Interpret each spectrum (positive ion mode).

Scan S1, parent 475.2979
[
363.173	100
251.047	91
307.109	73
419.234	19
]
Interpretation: [M+H]+ of C28H43O4P; best candidate, uncertain: bis(2,4-ditert-butylphenyl) hydrogen phosphate, CC(C)(C)c1ccc(OP(=O)(O)Oc2ccc(C(C)(C)C)cc2C(C)(C)C)c(C(C)(C)C)c1. RT 5.9 min.
Assigned peaks: 419.234 C24H36O4P+; 363.173 C20H28O4P+; 307.109 C16H20O4P+; 251.047 C12H12O4P+
Candidates for C28H43O4P [M+H]+, with the chance of each: 0.59 bis(2,4-ditert-butylphenyl) hydrogen phosphate, CC(C)(C)c1ccc(OP(=O)(O)Oc2ccc(C(C)(C)C)cc2C(C)(C)C)c(C(C)(C)C)c1; 0.41 other

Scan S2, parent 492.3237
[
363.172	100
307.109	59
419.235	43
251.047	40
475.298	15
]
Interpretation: [M+NH4]+ of C28H43O4P; best candidate, uncertain: bis(2,4-ditert-butylphenyl) hydrogen phosphate, CC(C)(C)c1ccc(OP(=O)(O)Oc2ccc(C(C)(C)C)cc2C(C)(C)C)c(C(C)(C)C)c1. RT 5.9 min.
Assigned peaks: 475.298 C28H44O4P+; 419.235 C24H36O4P+; 363.172 C20H28O4P+; 307.109 C16H20O4P+; 251.047 C12H12O4P+
Candidates for C28H43O4P [M+NH4]+, with the chance of each: 0.64 bis(2,4-ditert-butylphenyl) hydrogen phosphate, CC(C)(C)c1ccc(OP(=O)(O)Oc2ccc(C(C)(C)C)cc2C(C)(C)C)c(C(C)(C)C)c1; 0.04 bis(2,6-ditert-butylphenyl) hydrogen phosphate, CC(C)(C)c1cccc(C(C)(C)C)c1OP(=O)(O)Oc1c(C(C)(C)C)cccc1C(C)(C)C; 0.03 bis(3,5-ditert-butylphenyl) hydrogen phosphate, CC(C)(C)c1cc(OP(=O)(O)Oc2cc(C(C)(C)C)cc(C(C)(C)C)c2)cc(C(C)(C)C)c1; 0.29 other

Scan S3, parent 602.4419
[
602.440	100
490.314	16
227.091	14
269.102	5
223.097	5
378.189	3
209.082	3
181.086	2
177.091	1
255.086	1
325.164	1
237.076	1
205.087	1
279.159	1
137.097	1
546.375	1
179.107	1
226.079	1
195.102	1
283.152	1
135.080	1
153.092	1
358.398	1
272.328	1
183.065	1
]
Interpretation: Ion formula probably C34H61NNaO6+. A better scan would help confirm this. RT 6.1 min.
Assigned peaks: 602.440 precursor; 546.375 C30H53NNaO6+; 490.314 C26H45NNaO6+; 378.189 C18H29NNaO6+; 325.164 C17H25O6+; 283.152 C13H24NaO5+; 279.159 C16H23O4+; 269.102 C13H17O6+; 255.086 C12H15O6+; 237.076 C12H13O5+; 227.091 C11H15O5+; 223.097 C12H15O4+; 209.082 C11H13O4+; 205.087 C12H13O3+; 195.102 C11H15O3+; 183.065 C9H11O4+; 181.086 C10H13O3+; 179.107 C11H15O2+; 177.091 C11H13O2+; 153.092 C9H13O2+; 137.097 C9H13O+; 135.080 C9H11O+

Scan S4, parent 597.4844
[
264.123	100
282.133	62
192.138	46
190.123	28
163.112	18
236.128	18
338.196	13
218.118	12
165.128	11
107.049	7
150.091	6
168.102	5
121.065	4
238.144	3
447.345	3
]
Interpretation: Ion formula probably C34H65N2O6+. This ion alone may not settle the call. RT 6.1 min.
Assigned peaks: 282.133 C14H20NO5+; 264.123 C14H18NO4+; 236.128 C13H18NO3+; 218.118 C13H16NO2+; 192.138 C12H18NO+; 190.123 C12H16NO+; 168.102 C9H14NO2+; 165.128 C11H17O+; 163.112 C11H15O+; 150.091 C9H12NO+; 107.049 C7H7O+

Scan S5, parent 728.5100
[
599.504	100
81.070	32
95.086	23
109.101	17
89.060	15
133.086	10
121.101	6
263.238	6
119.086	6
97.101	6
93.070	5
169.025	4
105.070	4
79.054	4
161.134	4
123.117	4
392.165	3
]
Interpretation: By mass alone: 121.101 C9H13+, 119.086 C9H11+, 109.101 C8H13+, 97.101 C7H13+, 95.086 C7H11+, 89.060 C4H9O2+, 81.070 C6H9+. RT 6.2 min.

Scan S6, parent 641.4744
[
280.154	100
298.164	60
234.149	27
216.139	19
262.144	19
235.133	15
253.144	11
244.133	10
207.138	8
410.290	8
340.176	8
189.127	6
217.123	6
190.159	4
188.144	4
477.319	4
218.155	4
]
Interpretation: Ion formula probably C35H65N2O8+. RT 5.9 min.
Assigned peaks: 477.319 C23H45N2O8+; 410.290 C23H40NO5+; 340.176 C17H26NO6+; 298.164 C15H24NO5+; 280.154 C15H22NO4+; 262.144 C15H20NO3+; 253.144 C14H21O4+; 244.133 C15H18NO2+; 235.133 C14H19O3+; 234.149 C14H20NO2+; 217.123 C14H17O2+; 216.139 C14H18NO+; 207.138 C13H19O2+; 190.159 C13H20N+; 189.127 C13H17O+; 188.144 C13H18N+

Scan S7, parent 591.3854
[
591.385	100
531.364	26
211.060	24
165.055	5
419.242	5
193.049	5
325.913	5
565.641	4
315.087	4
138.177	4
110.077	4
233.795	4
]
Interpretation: Likely formula C32H56O8 ([M+Na]+, ion C32H56NaO8+). A better scan would help confirm this. RT 6.1 min.
Assigned peaks: 591.385 precursor; 531.364 C30H52NaO6+; 419.242 C22H36NaO6+; 211.060 C10H11O5+; 193.049 C10H9O4+; 165.055 C9H9O3+

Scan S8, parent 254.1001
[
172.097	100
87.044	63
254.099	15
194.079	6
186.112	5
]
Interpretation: [M+Na]+ of C10H17NO5; best candidate, uncertain: 2-[acetyl(2-acetyloxyethyl)amino]ethyl acetate, CC(=O)OCCN(CCOC(C)=O)C(C)=O. RT 5.9 min.
Assigned peaks: 254.099 precursor; 194.079 C8H13NNaO3+; 186.112 C9H16NO3+; 172.097 C8H14NO3+; 87.044 C4H7O2+
Candidates for C10H17NO5 [M+Na]+, with the chance of each: 0.65 2-[acetyl(2-acetyloxyethyl)amino]ethyl acetate, CC(=O)OCCN(CCOC(C)=O)C(C)=O; 0.35 other

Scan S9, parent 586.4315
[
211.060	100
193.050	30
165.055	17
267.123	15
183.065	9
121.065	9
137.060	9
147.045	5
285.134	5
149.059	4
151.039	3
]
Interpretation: Ion formula probably C32H60NO8+. RT 6.1 min.
Assigned peaks: 285.134 C14H21O6+; 267.123 C14H19O5+; 211.060 C10H11O5+; 193.050 C10H9O4+; 183.065 C9H11O4+; 165.055 C9H9O3+; 149.059 C9H9O2+; 147.045 C9H7O2+; 137.060 C8H9O2+; 121.065 C8H9O+

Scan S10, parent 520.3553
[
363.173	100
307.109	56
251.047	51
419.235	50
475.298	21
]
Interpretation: [M+NH4]+ of C30H47O4P; best candidate, uncertain: bis(2,4-ditert-butylphenyl) ethyl phosphate, CCOP(=O)(Oc1ccc(C(C)(C)C)cc1C(C)(C)C)Oc1ccc(C(C)(C)C)cc1C(C)(C)C. RT 5.9 min.
Assigned peaks: 475.298 C28H44O4P+; 419.235 C24H36O4P+; 363.173 C20H28O4P+; 307.109 C16H20O4P+; 251.047 C12H12O4P+
Candidates for C30H47O4P [M+NH4]+, with the chance of each: 0.65 bis(2,4-ditert-butylphenyl) ethyl phosphate, CCOP(=O)(Oc1ccc(C(C)(C)C)cc1C(C)(C)C)Oc1ccc(C(C)(C)C)cc1C(C)(C)C; 0.35 other

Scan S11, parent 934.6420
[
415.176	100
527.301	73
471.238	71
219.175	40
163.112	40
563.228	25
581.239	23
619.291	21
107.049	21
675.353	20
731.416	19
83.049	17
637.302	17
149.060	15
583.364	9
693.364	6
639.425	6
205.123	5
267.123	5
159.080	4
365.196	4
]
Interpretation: Likely CC(C)(C)c1cc(CCC(=O)OCC(CO)(COC(=O)CCc2cc(C(C)(C)C)c(O)c(C(C)(C)C)c2)COC(=O)CCc2cc(C(C)(C)C)c(O)c(C(C)(C)C)c2)cc(C(C)(C)C)c1O (C56H84O10, [M+NH4]+). RT 6.0 min.
Assigned peaks: 693.364 C40H53O10+; 639.425 C39H59O7+; 637.302 C36H45O10+; 583.364 C35H51O7+; 581.239 C32H37O10+; 527.301 C31H43O7+; 471.238 C27H35O7+; 415.176 C23H27O7+; 267.123 C14H19O5+; 219.175 C15H23O+ (piece *Cc1cc(C(C)(C)C)c(O)c(C(C)(C)C)c1); 205.123 C13H17O2+; 163.112 C11H15O+; 149.060 C9H9O2+; 107.049 C7H7O+ hydroxybenzyl; 83.049 C5H7O+
Candidates for C56H84O10 [M+NH4]+, with the chance of each: 0.75 CC(C)(C)c1cc(CCC(=O)OCC(CO)(COC(=O)CCc2cc(C(C)(C)C)c(O)c(C(C)(C)C)c2)COC(=O)CCc2cc(C(C)(C)C)c(O)c(C(C)(C)C)c2)cc(C(C)(C)C)c1O; 0.25 other

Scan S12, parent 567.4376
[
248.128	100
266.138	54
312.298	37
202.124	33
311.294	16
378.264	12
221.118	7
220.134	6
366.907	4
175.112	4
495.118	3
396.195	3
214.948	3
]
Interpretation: Ion formula probably C32H59N2O6+. RT 6.0 min.
Assigned peaks: 378.264 C22H36NO4+; 311.294 C20H39O2+; 266.138 C14H20NO4+; 248.128 C14H18NO3+; 221.118 C13H17O3+; 220.134 C13H18NO2+; 202.124 C13H16NO+

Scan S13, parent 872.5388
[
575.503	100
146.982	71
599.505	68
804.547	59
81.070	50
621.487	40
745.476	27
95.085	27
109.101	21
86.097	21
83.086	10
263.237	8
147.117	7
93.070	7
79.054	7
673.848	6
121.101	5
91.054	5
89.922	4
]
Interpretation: By mass alone: 147.117 C11H15+, 121.101 C9H13+, 109.101 C8H13+, 95.085 C7H11+, 93.070 C7H9+, 91.054 C7H7+, 86.097 C5H12N+, 83.086 C6H11+, 81.070 C6H9+, 79.054 C6H7+. RT 6.2 min.

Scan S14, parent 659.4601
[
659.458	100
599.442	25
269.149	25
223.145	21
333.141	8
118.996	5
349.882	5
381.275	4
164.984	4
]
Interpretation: Likely formula C36H64N2O7 ([M+Na]+, ion C36H64N2NaO7+). A better scan would help confirm this. RT 6.0 min.
Assigned peaks: 659.458 precursor; 381.275 C21H37N2O4+; 333.141 C15H22N2NaO5+; 269.149 C13H21N2O4+; 223.145 C12H19N2O2+

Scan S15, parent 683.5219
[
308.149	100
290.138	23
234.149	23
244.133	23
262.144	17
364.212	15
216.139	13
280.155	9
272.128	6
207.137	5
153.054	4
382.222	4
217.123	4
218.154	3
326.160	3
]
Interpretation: Ion formula probably C38H71N2O8+. RT 6.0 min.
Assigned peaks: 382.222 C20H32NO6+; 364.212 C20H30NO5+; 308.149 C16H22NO5+; 290.138 C16H20NO4+; 280.155 C15H22NO4+; 272.128 C16H18NO3+; 262.144 C15H20NO3+; 244.133 C15H18NO2+; 234.149 C14H20NO2+; 216.139 C14H18NO+; 207.137 C13H19O2+; 153.054 C8H9O3+

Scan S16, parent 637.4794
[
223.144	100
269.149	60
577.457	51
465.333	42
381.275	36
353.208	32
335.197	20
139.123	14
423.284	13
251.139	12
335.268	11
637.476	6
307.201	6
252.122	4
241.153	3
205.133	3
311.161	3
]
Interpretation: Likely formula C36H64N2O7 ([M+H]+, ion C36H65N2O7+). This ion alone may not settle the call. RT 6.0 min.
Assigned peaks: 637.476 precursor; 577.457 C34H61N2O5+; 465.333 C26H45N2O5+; 423.284 C23H39N2O5+; 381.275 C21H37N2O4+; 353.208 C18H29N2O5+; 335.197 C18H27N2O4+; 307.201 C17H27N2O3+; 269.149 C13H21N2O4+; 251.139 C13H19N2O3+; 223.144 C12H19N2O2+; 139.123 C8H15N2+

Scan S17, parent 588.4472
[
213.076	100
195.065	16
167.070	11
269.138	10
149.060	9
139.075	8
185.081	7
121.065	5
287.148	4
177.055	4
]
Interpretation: Likely formula C32H58O8 ([M+NH4]+, ion C32H62NO8+). RT 6.1 min.
Assigned peaks: 287.148 C14H23O6+; 269.138 C14H21O5+; 213.076 C10H13O5+; 195.065 C10H11O4+; 185.081 C9H13O4+; 177.055 C10H9O3+; 167.070 C9H11O3+; 149.060 C9H9O2+; 139.075 C8H11O2+; 121.065 C8H9O+
Candidates for C32H58O8 [M+NH4]+, with the chance of each: 0.27 tris(2-ethylhexyl) 2-acetyloxypropane-1,2,3-tricarboxylate, CCCCC(CC)COC(=O)CC(CC(=O)OCC(CC)CCCC)(OC(C)=O)C(=O)OCC(CC)CCCC; 0.73 other

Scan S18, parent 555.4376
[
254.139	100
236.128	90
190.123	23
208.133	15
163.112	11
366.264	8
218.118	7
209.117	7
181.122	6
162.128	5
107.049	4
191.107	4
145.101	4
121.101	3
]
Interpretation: Ion formula probably C31H59N2O6+. RT 5.9 min.
Assigned peaks: 366.264 C21H36NO4+; 254.139 C13H20NO4+; 236.128 C13H18NO3+; 218.118 C13H16NO2+; 209.117 C12H17O3+; 208.133 C12H18NO2+; 190.123 C12H16NO+; 181.122 C11H17O2+; 163.112 C11H15O+; 162.128 C11H16N+; 107.049 C7H7O+

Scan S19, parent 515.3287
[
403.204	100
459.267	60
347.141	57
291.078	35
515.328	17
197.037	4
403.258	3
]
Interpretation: Likely formula C31H47O4P ([M+H]+, ion C31H48O4P+). RT 5.9 min.
Assigned peaks: 515.328 precursor; 459.267 C27H40O4P+; 403.204 C23H32O4P+; 347.141 C19H24O4P+; 291.078 C15H16O4P+; 197.037 C9H10O3P+

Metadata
Organism: Zea mays, Bacillus subtilis
MS platform: Q-Exactive
Preparation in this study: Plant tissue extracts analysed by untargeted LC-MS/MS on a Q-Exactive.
Run details: material: root; time: time point T4
Data set: Corn Time Laps II
